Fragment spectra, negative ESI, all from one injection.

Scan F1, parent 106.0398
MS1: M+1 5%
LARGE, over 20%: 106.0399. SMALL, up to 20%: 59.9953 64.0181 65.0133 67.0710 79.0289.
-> Small ions: 79.0289 C4H3N2-, 64.0181 C4H2N-. Eluted at 4.8 min. CE 35.

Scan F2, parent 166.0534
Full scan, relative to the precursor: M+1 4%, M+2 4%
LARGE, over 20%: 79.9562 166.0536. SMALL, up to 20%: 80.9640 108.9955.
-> Reads as inorganic or metal-containing ion. This scan alone may not settle the call. (p = 0.78). Eluted at 4.8 min. CE 35.

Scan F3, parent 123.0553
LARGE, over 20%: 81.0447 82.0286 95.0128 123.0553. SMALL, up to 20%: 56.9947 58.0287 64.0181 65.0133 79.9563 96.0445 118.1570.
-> Losses from the precursor: C2H2O to 81.0447. Small ions: 96.0445 C5H6NO-, 82.0286 C4H4NO-, 81.0447 C4H5N2-, 64.0181 C4H2N-. The spectrum may be mixed. Eluted at 4.9 min. CE 35.

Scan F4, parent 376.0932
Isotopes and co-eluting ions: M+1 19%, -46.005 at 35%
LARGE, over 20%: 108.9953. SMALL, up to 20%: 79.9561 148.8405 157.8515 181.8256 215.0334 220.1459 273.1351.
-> No confident match or formula. Eluted at 4.9 min. CE 35.

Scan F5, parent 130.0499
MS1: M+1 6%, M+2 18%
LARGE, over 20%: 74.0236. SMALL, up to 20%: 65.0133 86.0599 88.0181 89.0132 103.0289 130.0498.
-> Likely formula C5H9NO3 ([M-H]-, ion C5H8NO3-). (p = 0.89). Eluted at 4.9 min. CE 35.
Possible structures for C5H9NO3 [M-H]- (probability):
4-hydroxyproline, O=C(O)C1CC(O)CN1, p=0.14
something else, p=0.86
Assigned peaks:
74.0236: C2H4NO2- loss of C3H4O
86.0599: C4H8NO- loss of CO2
130.0498: C5H8NO3- (precursor)

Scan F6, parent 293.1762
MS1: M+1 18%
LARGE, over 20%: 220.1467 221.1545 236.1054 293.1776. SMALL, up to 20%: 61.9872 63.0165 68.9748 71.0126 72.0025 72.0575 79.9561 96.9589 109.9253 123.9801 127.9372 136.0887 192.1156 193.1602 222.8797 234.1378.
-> The ion is C17H25O4-. This scan alone may not settle the call. Eluted at 4.9 min. CE 35.

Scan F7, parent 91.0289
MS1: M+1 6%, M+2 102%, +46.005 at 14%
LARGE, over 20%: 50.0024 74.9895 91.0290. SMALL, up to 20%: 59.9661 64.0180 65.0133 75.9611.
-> Losses from the precursor: HCN to 64.0180. Small ions: 64.0180 C4H2N-. Eluted at 5.0 min. CE 35.

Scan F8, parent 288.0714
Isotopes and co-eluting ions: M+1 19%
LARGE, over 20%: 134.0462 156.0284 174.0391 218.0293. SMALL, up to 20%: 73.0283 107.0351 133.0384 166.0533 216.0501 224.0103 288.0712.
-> [M+Na-2H]- of C10H13N5O4; probably Adenosine, Nc1ncnc2c1ncn2C1OC(CO)C(O)C1O or a near isomer. This ion alone may not settle the call. (p = 0.74). Eluted at 5.0 min. CE 35.
Assigned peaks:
133.0384: C7H5N2O-
134.0462: C5H4N5-
174.0391: C7H7N2NaO2-•
288.0712: C10H11N5NaO4- (precursor)

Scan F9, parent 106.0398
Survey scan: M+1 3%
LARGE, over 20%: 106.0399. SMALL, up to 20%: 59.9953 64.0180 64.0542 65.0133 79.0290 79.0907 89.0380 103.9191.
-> Small ions: 79.0290 C4H3N2-, 64.0180 C4H2N-. Eluted at 5.0 min. CE 35.

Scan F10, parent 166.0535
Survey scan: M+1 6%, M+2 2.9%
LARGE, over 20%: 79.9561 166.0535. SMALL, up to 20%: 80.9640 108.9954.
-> Reads as inorganic or metal-containing ion. This scan alone may not settle the call. (p = 0.78). Eluted at 5.0 min. CE 35.

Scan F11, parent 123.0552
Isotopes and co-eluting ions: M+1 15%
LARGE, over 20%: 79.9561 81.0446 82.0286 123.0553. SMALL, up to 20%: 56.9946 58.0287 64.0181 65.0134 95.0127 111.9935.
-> Losses from the precursor: C2H2O to 81.0446. Small ions: 82.0286 C4H4NO-, 81.0446 C4H5N2-, 64.0181 C4H2N-. Eluted at 5.1 min. CE 35.

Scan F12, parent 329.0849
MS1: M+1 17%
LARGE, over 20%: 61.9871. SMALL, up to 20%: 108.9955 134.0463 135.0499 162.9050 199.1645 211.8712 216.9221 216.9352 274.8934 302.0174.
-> Unknown. Eluted at 5.1 min. CE 35.

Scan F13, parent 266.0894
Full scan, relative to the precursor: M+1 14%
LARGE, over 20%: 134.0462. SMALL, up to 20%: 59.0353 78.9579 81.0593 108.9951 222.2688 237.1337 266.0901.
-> Tentatively Adenosine, Nc1ncnc2c1ncn2C1OC(CO)C(O)C1O or a related isomer (C10H13N5O4, [M-H]-). (p = 0.66). Eluted at 5.1 min. CE 35.
Possible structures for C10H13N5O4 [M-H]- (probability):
Adenosine, Nc1ncnc2c1ncn2C1OC(CO)C(O)C1O, p=0.46
2-(hydroxymethyl)-5-(2-imino-1H-purin-9-yl)oxolane-3,4-diol, N=c1nc2c(c[nH]1)ncn2C1OC(CO)C(O)C1O, p=0.09
Nc1nncc2c1ncn2C1OC(CO)C(O)C1O, p=0.06
something else, p=0.39
Assigned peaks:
134.0462: C5H4N5-

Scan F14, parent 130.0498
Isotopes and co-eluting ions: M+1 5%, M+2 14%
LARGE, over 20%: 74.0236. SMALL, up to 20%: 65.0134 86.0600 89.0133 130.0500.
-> Likely formula C5H9NO3 ([M-H]-, ion C5H8NO3-). (p = 0.89). Eluted at 5.1 min. CE 35.
Possible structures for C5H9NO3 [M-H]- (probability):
4-hydroxyproline, O=C(O)C1CC(O)CN1, p=0.14
something else, p=0.86
Assigned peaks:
74.0236: C2H4NO2- loss of C3H4O
86.0600: C4H8NO- loss of CO2
130.0500: C5H8NO3- (precursor)

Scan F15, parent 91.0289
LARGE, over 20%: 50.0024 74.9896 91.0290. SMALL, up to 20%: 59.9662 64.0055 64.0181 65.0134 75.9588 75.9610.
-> Losses from the precursor: HCN to 64.0181. Small ions: 64.0181 C4H2N-. Eluted at 5.2 min. CE 35.

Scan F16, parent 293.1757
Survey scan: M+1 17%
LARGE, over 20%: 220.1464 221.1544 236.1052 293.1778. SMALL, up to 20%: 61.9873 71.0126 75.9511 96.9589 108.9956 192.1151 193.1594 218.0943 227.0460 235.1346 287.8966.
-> The ion is C17H25O4-. This scan alone may not settle the call. Eluted at 5.2 min. CE 35.

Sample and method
MS platform: Q Exactive
Study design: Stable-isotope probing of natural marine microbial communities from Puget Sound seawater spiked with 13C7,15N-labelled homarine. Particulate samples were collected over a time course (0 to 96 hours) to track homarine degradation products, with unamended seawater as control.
Run details: run type: standard; method: HILIC negative mode DDA; material: standard mix of compounds in water; chromatography: HILIC; SeQuant ZIC- pHILIC (150 x 2.1mm,5um); sample source: Standards
Project: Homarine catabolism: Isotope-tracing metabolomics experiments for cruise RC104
